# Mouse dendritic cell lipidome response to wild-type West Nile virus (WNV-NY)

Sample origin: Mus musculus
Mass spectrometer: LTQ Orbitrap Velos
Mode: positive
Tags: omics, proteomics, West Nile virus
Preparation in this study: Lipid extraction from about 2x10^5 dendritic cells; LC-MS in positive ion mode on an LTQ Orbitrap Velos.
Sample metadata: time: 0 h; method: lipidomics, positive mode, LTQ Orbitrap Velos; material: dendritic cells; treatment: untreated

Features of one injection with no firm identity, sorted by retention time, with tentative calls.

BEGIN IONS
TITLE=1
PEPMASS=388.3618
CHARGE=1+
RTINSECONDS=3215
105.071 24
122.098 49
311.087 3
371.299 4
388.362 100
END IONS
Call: Likely formula C26H45NO ([M+H]+, ion C26H46NO+).
Chance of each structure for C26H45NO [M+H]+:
- N-(2-phenylethyl)octadecanamide, CCCCCCCCCCCCCCCCCC(=O)NCCc1ccccc1 (in silico) 17%
- something else 83%
Fragment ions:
- m/z 388.362 C26H46NO+ (precursor)
- m/z 122.098 C8H12N+
- m/z 105.071 C8H9+

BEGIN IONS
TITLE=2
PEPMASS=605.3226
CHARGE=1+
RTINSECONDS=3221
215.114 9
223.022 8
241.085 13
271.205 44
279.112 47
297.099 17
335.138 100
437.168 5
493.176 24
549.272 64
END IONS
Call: Likely Bis (2,4-di-tert-butylphenyl) pentaerythritol diphosphite, CC(C)(C)c1ccc(OP2OCC3(CO2)COP(Oc2ccc(C(C)(C)C)cc2C(C)(C)C)OC3)c(C(C)(C)C)c1 (C33H50O6P2, [M+H]+). This scan alone may not settle the call.
Chance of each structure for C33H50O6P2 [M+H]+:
- Bis (2,4-di-tert-butylphenyl) pentaerythritol diphosphite, CC(C)(C)c1ccc(OP2OCC3(CO2)COP(Oc2ccc(C(C)(C)C)cc2C(C)(C)C)OC3)c(C(C)(C)C)c1 73%
- something else 27%
Fragment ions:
- m/z 437.168 C22H31O5P2+

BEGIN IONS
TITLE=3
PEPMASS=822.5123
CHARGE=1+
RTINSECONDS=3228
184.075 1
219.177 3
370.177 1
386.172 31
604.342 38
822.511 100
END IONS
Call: Ion formula probably C48H69N3NaO7+.
Chance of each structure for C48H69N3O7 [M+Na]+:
- CC(C)(C)c1cc(Cn2c(=O)n(Cc3cc(C(C)(C)C)c(O)c(C(C)(C)C)c3)c(=O)n(Cc3cc(C(C)(C)C)c(O)c(C(C)(C)CO)c3)c2=O)cc(C(C)(C)C)c1O (in silico) 6%
- CC(C)(C)c1cc(Cn2c(=O)n(Cc3cc(C(C)(C)C)c(O)c(C(C)(C)C)c3)c(=O)n(Cc3cc(C(C)(C)C)c(O)c(C(C)(C)C)c3O)c2=O)cc(C(C)(C)C)c1O (in silico) 5%
- CC(C)(C)c1cc(Cn2c(=O)n(Cc3cc(C(C)(C)C)c(O)c(C(C)(C)C)c3)c(=O)n(C(O)c3cc(C(C)(C)C)c(O)c(C(C)(C)C)c3)c2=O)cc(C(C)(C)C)c1O (in silico) 4%
- something else 85%

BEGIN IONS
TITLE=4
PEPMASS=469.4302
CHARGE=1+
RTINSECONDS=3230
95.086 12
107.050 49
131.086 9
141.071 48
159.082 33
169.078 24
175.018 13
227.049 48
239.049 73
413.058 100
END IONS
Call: Ion formula probably C29H57O4+. This ion alone may not settle the call.

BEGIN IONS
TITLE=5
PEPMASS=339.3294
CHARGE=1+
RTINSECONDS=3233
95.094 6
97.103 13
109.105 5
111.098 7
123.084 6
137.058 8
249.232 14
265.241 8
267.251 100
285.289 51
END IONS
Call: Composition C22H43O2+; not identified further. This scan alone may not settle the call. Much of the strong signal is not assigned to this ion.

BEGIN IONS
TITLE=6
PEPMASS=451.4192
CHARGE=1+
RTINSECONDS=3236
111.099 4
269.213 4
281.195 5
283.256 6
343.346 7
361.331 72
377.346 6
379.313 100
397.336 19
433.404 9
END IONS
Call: Composition C29H55O3+; not identified further. This scan alone may not settle the call. Much of the strong signal is not assigned to this ion.

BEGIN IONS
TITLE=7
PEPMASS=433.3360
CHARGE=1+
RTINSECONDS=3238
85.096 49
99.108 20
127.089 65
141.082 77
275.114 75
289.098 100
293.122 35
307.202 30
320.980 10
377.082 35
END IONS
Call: Ion formula probably C27H45O4+. This scan alone may not settle the call. Much of the strong signal is not assigned to this ion.

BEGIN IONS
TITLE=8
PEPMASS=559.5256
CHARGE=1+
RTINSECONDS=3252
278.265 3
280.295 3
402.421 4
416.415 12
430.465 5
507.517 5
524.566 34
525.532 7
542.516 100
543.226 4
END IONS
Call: Ion formula probably C36H67N2O2+. This scan alone may not settle the call.

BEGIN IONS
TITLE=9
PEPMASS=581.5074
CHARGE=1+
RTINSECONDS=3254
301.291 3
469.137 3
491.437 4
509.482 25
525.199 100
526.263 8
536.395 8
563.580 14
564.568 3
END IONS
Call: Ion formula probably C36H66N2NaO2+. This ion alone may not settle the call.

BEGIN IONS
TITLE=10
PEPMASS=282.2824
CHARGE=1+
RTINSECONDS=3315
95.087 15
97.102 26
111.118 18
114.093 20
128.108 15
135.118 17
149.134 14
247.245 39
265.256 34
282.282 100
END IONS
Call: Probably FA 18:1 amide, C18H35NO, as [M+H]+.
Fragment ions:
- m/z 282.282 C18H36NO+ (precursor)
- m/z 265.256 C18H33O+
- m/z 247.245 C18H31+
- m/z 149.134 C11H17+
- m/z 135.118 C10H15+
- m/z 128.108 C7H14NO+
- m/z 114.093 C6H12NO+
- m/z 111.118 C8H15+
- m/z 97.102 C7H13+
- m/z 95.087 C7H11+

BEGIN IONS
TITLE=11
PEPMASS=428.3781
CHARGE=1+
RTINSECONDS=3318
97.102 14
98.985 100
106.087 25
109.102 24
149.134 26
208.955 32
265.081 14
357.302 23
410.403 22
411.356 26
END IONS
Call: Ion formula probably C25H50NO4+. This ion alone may not settle the call.

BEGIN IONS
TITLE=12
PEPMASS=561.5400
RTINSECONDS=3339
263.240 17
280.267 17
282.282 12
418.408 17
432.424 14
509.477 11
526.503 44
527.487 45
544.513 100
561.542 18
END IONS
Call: Likely formula C36H68N2O2 ([M+H]+, ion C36H69N2O2+).
Fragment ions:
- m/z 561.542 C36H69N2O2+ (precursor)
- m/z 544.513 C36H66NO2+
- m/z 526.503 C36H64NO+
- m/z 432.424 C29H54NO+
- m/z 418.408 C28H52NO+
- m/z 282.282 C18H36NO+
- m/z 280.267 C18H34NO+
- m/z 263.240 C18H31O+

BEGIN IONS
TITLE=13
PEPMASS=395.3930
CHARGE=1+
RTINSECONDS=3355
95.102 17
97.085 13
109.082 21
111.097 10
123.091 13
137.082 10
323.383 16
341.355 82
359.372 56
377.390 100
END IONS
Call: Ion formula probably C26H51O2+. This scan alone may not settle the call.

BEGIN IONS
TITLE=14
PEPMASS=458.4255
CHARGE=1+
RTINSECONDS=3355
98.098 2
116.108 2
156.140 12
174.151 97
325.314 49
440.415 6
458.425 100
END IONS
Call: Likely formula C27H55NO4 ([M+H]+, ion C27H56NO4+). Class: Fatty Acyls. This scan alone may not settle the call.
Fragment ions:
- m/z 458.425 C27H56NO4+ (precursor)
- m/z 440.415 C27H54NO3+
- m/z 325.314 C21H41O2+
- m/z 174.151 C9H20NO2+
- m/z 156.140 C9H18NO+

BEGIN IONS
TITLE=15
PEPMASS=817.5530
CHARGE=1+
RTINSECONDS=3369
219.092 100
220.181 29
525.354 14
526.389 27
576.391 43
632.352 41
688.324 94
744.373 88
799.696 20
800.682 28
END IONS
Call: Likely formula C48H69N3O7 ([M+NH4]+, ion C48H73N4O7+). This ion alone may not settle the call.

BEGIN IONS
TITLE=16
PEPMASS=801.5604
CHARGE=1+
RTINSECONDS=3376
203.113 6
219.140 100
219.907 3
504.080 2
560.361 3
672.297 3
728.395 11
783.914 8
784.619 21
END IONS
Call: Ion formula probably C48H73N4O6+. This ion alone may not settle the call.
Fragment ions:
- m/z 219.140 C14H19O2+

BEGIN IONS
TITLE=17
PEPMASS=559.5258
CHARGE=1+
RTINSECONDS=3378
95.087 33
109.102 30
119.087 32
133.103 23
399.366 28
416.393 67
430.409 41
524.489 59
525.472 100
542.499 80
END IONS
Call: Ion formula probably C36H67N2O2+. This scan alone may not settle the call.
Fragment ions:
- m/z 542.499 C36H64NO2+
- m/z 524.489 C36H62NO+
- m/z 430.409 C29H52NO+
- m/z 416.393 C28H50NO+
- m/z 399.366 C28H47O+
- m/z 133.103 C10H13+
- m/z 119.087 C9H11+
- m/z 109.102 C8H13+
- m/z 95.087 C7H11+

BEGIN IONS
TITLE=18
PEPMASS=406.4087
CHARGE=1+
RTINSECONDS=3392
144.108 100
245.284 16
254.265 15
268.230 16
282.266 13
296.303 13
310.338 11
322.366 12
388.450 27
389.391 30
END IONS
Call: Ion formula probably C27H52NO+. This scan alone may not settle the call. Much of the strong signal is not assigned to this ion.

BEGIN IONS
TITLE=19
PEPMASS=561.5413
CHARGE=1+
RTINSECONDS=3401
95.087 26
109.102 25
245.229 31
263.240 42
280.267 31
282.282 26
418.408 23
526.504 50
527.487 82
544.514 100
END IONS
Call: Likely formula C36H68N2O2 ([M+H]+, ion C36H69N2O2+).
Fragment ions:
- m/z 544.514 C36H66NO2+
- m/z 526.504 C36H64NO+
- m/z 418.408 C28H52NO+
- m/z 282.282 C18H36NO+
- m/z 280.267 C18H34NO+
- m/z 263.240 C18H31O+
- m/z 245.229 C18H29+
- m/z 109.102 C8H13+
- m/z 95.087 C7H11+

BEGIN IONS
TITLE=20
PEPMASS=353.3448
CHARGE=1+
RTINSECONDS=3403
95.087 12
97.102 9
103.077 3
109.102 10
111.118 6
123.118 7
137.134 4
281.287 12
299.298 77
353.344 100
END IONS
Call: Ion formula probably C23H45O2+.
Fragment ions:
- m/z 353.344 C23H45O2+ (precursor)
- m/z 299.298 C19H39O2+
- m/z 281.287 C19H37O+
- m/z 137.134 C10H17+
- m/z 123.118 C9H15+
- m/z 111.118 C8H15+
- m/z 109.102 C8H13+
- m/z 97.102 C7H13+
- m/z 95.087 C7H11+

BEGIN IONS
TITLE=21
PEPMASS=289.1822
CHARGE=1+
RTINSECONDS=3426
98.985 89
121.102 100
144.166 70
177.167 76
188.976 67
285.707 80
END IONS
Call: Ion formula probably C18H25O3+. This scan alone may not settle the call.

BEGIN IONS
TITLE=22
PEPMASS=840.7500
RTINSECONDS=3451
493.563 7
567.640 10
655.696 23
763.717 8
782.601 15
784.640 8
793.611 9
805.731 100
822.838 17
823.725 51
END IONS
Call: Ion formula probably C54H98NO5+. This scan alone may not settle the call.
Fragment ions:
- m/z 823.725 C54H95O5+

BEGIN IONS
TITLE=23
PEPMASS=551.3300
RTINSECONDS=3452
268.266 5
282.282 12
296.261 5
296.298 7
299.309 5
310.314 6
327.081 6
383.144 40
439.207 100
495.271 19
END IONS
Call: Tentatively bis(2,4-ditert-butylphenyl) phenyl phosphate, CC(C)(C)c1ccc(OP(=O)(Oc2ccccc2)Oc2ccc(C(C)(C)C)cc2C(C)(C)C)c(C(C)(C)C)c1 or a related isomer (C34H47O4P, [M+H]+).
Chance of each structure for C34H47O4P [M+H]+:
- bis(2,4-ditert-butylphenyl) phenyl phosphate, CC(C)(C)c1ccc(OP(=O)(Oc2ccccc2)Oc2ccc(C(C)(C)C)cc2C(C)(C)C)c(C(C)(C)C)c1 32%
- something else 68%
Fragment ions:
- m/z 495.271 C30H40O4P+
- m/z 439.207 C26H32O4P+
- m/z 383.144 C22H24O4P+
- m/z 327.081 C18H16O4P+

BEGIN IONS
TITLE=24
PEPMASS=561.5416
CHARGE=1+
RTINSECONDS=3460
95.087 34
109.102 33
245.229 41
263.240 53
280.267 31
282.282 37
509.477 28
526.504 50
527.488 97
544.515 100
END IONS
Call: Likely formula C36H68N2O2 ([M+H]+, ion C36H69N2O2+).
Fragment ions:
- m/z 544.515 C36H66NO2+
- m/z 526.504 C36H64NO+
- m/z 282.282 C18H36NO+
- m/z 280.267 C18H34NO+
- m/z 263.240 C18H31O+
- m/z 245.229 C18H29+
- m/z 109.102 C8H13+
- m/z 95.087 C7H11+

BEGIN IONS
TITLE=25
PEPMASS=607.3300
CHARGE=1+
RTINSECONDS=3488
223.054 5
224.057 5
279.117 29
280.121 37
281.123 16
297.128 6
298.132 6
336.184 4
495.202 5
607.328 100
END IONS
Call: Ion formula probably C33H51O6P2+. What was isolated is the M+2 isotope of that ion.

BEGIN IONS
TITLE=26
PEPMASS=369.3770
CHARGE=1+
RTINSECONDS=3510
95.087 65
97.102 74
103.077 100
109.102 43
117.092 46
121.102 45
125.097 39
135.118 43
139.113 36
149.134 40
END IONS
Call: Tentatively Methyl tricosanoate, CCCCCCCCCCCCCCCCCCCCCCC(=O)OC or a related isomer (C24H48O2, [M+H]+).
Chance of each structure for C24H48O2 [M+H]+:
- Methyl tricosanoate, CCCCCCCCCCCCCCCCCCCCCCC(=O)OC 23%
- Ethyl docosanoate, CCCCCCCCCCCCCCCCCCCCCC(=O)OCC 5%
- something else 72%
Fragment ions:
- m/z 149.134 C11H17+
- m/z 139.113 C9H15O+
- m/z 135.118 C10H15+
- m/z 125.097 C8H13O+
- m/z 121.102 C9H13+
- m/z 117.092 C6H13O2+
- m/z 109.102 C8H13+
- m/z 103.077 C5H11O2+
- m/z 97.102 C7H13+
- m/z 95.087 C7H11+

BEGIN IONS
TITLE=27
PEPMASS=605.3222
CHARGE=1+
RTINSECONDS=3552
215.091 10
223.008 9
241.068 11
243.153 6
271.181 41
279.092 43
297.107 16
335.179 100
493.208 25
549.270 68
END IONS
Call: Likely Bis (2,4-di-tert-butylphenyl) pentaerythritol diphosphite, CC(C)(C)c1ccc(OP2OCC3(CO2)COP(Oc2ccc(C(C)(C)C)cc2C(C)(C)C)OC3)c(C(C)(C)C)c1 (C33H50O6P2, [M+H]+). This scan alone may not settle the call.
Chance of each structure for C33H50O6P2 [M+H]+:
- Bis (2,4-di-tert-butylphenyl) pentaerythritol diphosphite, CC(C)(C)c1ccc(OP2OCC3(CO2)COP(Oc2ccc(C(C)(C)C)cc2C(C)(C)C)OC3)c(C(C)(C)C)c1 73%
- something else 27%

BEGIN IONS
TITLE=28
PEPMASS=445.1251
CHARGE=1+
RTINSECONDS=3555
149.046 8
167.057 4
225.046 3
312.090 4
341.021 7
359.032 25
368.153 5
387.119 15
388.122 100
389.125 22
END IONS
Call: Likely metal adduct ion.

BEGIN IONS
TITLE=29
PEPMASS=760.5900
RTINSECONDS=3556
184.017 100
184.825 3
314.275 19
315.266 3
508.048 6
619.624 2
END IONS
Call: Tentatively the lipid PC 34:1 (C42H82NO8P, [M+H]+).
Fragment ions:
- m/z 314.275 C18H36NO3+
- m/z 184.017 C7H7NO3P+

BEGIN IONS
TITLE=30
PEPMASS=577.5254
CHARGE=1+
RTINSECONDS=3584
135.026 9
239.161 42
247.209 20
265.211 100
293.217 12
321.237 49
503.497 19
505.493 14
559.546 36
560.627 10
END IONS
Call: Composition C37H69O4+; not identified further. This scan alone may not settle the call. Much of the strong signal is not assigned to this ion.
